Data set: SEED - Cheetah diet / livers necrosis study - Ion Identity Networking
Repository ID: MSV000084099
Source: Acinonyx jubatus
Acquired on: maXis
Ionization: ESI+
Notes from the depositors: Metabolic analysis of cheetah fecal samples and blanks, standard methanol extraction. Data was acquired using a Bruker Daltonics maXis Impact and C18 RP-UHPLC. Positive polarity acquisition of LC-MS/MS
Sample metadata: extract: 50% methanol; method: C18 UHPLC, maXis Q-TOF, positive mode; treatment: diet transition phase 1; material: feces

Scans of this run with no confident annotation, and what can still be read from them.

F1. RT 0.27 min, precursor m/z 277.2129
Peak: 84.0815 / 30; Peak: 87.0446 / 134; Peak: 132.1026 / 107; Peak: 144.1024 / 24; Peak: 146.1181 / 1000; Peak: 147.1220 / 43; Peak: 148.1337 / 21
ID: Ranked ion formulas (unconfirmed): C13H29N2O4+, score 0.62. Under C13H29N2O4+: main product ions: 146.1181 C7H16NO2+, 132.1026 C6H14NO2+, 87.0446 C4H7O2+.

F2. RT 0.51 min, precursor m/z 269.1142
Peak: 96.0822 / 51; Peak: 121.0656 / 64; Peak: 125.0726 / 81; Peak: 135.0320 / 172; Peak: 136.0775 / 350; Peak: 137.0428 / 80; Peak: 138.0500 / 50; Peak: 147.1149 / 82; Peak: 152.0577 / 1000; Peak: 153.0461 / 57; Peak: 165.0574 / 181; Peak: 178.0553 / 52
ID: Tentatively Ser-Tyr, NC(CO)C(=O)NC(Cc1ccc(O)cc1)C(=O)O or a related isomer (C12H16N2O5, [M+H]+). Class: Carboxylic acids and derivatives. This scan alone may not settle the call.
Assigned peaks: 121.0656: C8H9O+; 135.0320: C7H5NO2+•; 152.0577: C7H8N2O2+•
Possible structures for C12H16N2O5 [M+H]+ (probability): Ser-Tyr, NC(CO)C(=O)NC(Cc1ccc(O)cc1)C(=O)O (53%); Tyrosyl-Serine, NC(Cc1ccc(O)cc1)C(=O)NC(CO)C(=O)O (4%); something else (43%)

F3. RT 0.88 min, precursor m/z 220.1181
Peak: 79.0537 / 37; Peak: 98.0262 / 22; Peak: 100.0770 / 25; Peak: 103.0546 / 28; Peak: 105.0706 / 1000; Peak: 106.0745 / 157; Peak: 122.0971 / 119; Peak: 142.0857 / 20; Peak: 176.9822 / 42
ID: [M+H]+ of C9H17NO5, probably pantothenic acid, CC(C)(CO)C(O)C(=O)NCCC(=O)O. Class: Organooxygen compounds.
Assigned peaks: 105.0706: C8H9+; 122.0971: C8H12N+ loss of CH6O5
Possible structures for C9H17NO5 [M+H]+ (probability): pantothenic acid, CC(C)(CO)C(O)C(=O)NCCC(=O)O (77%); something else (23%)

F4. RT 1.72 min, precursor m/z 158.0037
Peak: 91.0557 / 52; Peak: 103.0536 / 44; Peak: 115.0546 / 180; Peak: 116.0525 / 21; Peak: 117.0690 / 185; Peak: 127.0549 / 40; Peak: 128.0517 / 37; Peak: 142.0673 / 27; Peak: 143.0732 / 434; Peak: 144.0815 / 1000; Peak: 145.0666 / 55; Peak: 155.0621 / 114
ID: Unknown.

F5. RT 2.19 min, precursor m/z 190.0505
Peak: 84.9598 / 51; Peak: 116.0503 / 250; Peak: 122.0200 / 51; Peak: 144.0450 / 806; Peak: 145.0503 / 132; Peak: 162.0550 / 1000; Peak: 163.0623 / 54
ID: [M+H]+ of C10H7NO3, probably Kynurenic acid, O=C(O)c1cc(=O)c2ccccc2[nH]1. Class: Quinolines and derivatives.
Assigned peaks: 116.0503: C8H6N+ loss of C2H2O3; 144.0450: C9H6NO+ loss of CH2O2; 162.0550: C9H8NO2+ loss of CO
Possible structures for C10H7NO3 [M+H]+ (probability): Kynurenic acid, O=C(O)c1cc(=O)c2ccccc2[nH]1 (78%); 8-hydroxy-2-quinolinecarboxylic acid, O=C(O)c1ccc2cccc(O)c2n1 (5%); something else (17%)

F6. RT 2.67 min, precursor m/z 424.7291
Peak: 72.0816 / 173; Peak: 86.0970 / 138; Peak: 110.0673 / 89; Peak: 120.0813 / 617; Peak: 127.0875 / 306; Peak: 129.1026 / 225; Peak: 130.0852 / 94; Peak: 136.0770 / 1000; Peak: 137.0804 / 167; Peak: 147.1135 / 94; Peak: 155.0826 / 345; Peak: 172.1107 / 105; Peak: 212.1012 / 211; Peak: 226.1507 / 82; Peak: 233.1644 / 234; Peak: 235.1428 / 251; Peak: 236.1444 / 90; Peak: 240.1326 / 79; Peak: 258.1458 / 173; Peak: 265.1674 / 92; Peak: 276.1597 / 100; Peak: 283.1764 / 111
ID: By mass alone: 136.0770 C8H10NO+, 127.0875 C6H11N2O+, 120.0813 C8H10N+, 86.0970 C5H12N+, 72.0816 C4H10N+.

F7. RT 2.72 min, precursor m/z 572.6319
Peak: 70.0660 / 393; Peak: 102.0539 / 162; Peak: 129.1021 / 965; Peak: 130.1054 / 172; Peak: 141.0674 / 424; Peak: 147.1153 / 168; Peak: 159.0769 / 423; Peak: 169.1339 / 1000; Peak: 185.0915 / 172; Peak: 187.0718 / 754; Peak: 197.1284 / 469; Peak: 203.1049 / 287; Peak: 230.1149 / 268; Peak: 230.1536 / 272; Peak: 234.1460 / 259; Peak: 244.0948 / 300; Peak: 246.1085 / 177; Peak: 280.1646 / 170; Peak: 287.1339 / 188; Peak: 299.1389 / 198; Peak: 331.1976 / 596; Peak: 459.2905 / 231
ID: By mass alone: 159.0769 C6H11N2O3+, 70.0660 C4H8N+.

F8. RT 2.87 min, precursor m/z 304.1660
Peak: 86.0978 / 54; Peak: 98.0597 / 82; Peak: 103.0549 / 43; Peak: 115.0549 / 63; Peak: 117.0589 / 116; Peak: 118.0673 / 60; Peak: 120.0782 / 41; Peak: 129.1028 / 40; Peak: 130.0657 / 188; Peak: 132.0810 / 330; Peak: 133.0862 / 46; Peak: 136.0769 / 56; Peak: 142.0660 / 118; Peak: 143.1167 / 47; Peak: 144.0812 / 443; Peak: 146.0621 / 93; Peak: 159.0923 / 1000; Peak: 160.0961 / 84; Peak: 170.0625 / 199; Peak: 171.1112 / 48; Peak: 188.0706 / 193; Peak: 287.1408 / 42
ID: Likely tryptophylvaline, CC(C)C(NC(=O)C(N)Cc1c[nH]c2ccccc12)C(=O)O or a close isomer (C16H21N3O3, [M+H]+). Class: Carboxylic acids and derivatives.
Assigned peaks: 98.0597: C5H8NO+; 103.0549: C8H7+; 115.0549: C9H7+; 130.0657: C9H8N+; 132.0810: C9H10N+; 136.0769: C8H10NO+; 142.0660: C10H8N+; 144.0812: C10H10N+; 159.0923: C10H11N2+; 188.0706: C11H10NO2+; 287.1408: C16H19N2O3+ loss of NH3
Possible structures for C16H21N3O3 [M+H]+ (probability): tryptophylvaline, CC(C)C(NC(=O)C(N)Cc1c[nH]c2ccccc12)C(=O)O (71%); something else (29%)

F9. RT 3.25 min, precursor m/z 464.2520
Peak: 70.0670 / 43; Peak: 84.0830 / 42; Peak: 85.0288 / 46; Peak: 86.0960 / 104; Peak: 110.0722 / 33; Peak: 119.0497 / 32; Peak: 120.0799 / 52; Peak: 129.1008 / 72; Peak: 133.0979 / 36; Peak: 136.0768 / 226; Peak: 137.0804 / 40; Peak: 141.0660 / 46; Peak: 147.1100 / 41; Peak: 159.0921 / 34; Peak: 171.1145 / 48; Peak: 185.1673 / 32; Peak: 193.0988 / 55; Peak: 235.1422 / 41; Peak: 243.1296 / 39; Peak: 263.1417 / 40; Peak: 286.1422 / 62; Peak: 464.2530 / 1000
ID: Likely formula C25H35N3O4 ([M+Na]+, ion C25H35N3NaO4+). Class: Phenols. This ion alone may not settle the call.
Assigned peaks: 85.0288: C4H5O2+; 86.0960: C5H12N+; 110.0722: C5H8N3+; 119.0497: C8H7O+; 133.0979: C5H13N2O2+; 136.0768: C8H10NO+; 141.0660: C6H9N2O2+; 159.0921: C10H11N2+; 235.1422: C11H20N2NaO2+; 286.1422: C15H21NNaO3+; 464.2530: C25H35N3NaO4+ precursor

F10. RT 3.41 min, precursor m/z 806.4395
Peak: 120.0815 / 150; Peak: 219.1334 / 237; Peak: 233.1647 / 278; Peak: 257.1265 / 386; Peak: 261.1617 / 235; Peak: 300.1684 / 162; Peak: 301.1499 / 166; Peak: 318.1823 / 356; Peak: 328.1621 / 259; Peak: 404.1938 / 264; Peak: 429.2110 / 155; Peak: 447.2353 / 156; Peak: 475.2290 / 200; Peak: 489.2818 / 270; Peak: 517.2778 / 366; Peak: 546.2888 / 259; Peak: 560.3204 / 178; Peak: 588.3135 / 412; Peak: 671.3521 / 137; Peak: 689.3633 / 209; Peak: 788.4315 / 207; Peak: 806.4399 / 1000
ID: Likely formula C37H59N9O11 ([M+H]+, ion C37H60N9O11+).
Assigned peaks: 120.0815: C8H10N+; 233.1647: C14H21N2O+; 261.1617: C15H21N2O2+; 318.1823: C17H24N3O3+; 788.4315: C37H58N9O10+ loss of H2O; 806.4399: C37H60N9O11+ precursor

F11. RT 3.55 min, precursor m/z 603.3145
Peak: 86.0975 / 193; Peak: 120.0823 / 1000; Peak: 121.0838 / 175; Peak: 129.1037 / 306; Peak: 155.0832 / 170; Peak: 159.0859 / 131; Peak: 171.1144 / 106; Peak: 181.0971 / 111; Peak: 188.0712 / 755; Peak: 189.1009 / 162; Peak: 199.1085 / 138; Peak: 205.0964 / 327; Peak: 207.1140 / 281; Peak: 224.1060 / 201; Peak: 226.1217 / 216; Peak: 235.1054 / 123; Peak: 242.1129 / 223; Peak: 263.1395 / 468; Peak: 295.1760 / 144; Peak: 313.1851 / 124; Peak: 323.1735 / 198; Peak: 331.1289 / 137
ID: Likely formula C29H42N6O8 ([M+H]+, ion C29H43N6O8+). Class: Polypeptides. This scan alone may not settle the call.
Assigned peaks: 86.0975: C5H12N+; 129.1037: C6H13N2O+; 171.1144: C8H15N2O2+; 181.0971: C9H13N2O2+; 188.0712: C11H10NO2+; 199.1085: C9H15N2O3+; 207.1140: C11H15N2O2+; 235.1054: C7H15N4O5+; 263.1395: C14H19N2O3+; 323.1735: C15H23N4O4+
Possible structures for C29H42N6O8 [M+H]+ (probability): CC(C)C(NC(=O)C(CO)NC(=O)C1CCCN1C(=O)CN)C(=O)N1CCCC1C(=O)NC(Cc1ccccc1)C(=O)O (in silico) (15%); something else (85%)

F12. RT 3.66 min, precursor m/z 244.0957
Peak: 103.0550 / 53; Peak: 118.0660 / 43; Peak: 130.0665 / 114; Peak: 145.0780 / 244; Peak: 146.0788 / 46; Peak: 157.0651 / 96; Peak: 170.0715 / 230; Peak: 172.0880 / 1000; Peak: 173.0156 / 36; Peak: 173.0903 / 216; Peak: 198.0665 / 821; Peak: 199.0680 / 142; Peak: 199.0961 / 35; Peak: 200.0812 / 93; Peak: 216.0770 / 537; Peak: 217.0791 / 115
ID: By mass alone: 170.0715 C10H8N3+, 130.0665 C9H8N+, 103.0550 C8H7+.

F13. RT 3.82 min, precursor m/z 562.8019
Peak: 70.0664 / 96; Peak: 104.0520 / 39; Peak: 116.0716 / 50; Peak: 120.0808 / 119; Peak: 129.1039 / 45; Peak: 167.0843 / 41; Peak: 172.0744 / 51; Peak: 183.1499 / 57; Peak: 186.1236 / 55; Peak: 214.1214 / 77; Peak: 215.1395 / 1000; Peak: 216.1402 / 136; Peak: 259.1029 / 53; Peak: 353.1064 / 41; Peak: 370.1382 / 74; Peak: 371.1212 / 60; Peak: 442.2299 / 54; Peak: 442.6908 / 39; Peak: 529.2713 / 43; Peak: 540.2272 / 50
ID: By mass alone: 120.0808 C8H10N+, 116.0716 C5H10NO2+, 70.0664 C4H8N+.

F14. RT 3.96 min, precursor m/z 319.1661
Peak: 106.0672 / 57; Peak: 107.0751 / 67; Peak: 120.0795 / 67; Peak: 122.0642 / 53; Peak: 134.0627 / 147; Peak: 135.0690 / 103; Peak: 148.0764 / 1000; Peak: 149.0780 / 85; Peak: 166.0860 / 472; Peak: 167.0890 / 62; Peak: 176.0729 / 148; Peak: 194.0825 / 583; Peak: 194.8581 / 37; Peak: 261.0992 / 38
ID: Likely formula C17H22N2O4 ([M+H]+, ion C17H23N2O4+).
Assigned peaks: 135.0690: C8H9NO+•; 148.0764: C9H10NO+; 166.0860: C9H12NO2+; 194.0825: C10H12NO3+

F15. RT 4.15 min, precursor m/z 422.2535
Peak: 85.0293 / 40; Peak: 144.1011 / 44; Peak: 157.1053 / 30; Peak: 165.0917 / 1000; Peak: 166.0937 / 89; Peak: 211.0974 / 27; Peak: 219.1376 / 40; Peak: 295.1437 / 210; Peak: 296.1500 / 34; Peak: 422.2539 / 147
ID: Likely formula C23H35NO6 ([M+H]+, ion C23H36NO6+).
Assigned peaks: 85.0293: C4H5O2+; 165.0917: C10H13O2+; 219.1376: C14H19O2+; 295.1437: C15H21NO5+•; 422.2539: C23H36NO6+ precursor
Possible structures for C23H35NO6 [M+H]+ (probability): Cc1c(C)c2c(c(C)c1O)CCC(C)(CCC(=O)OC(CC(=O)[O-])C[N+](C)(C)C)O2 (in silico) (19%); something else (81%)
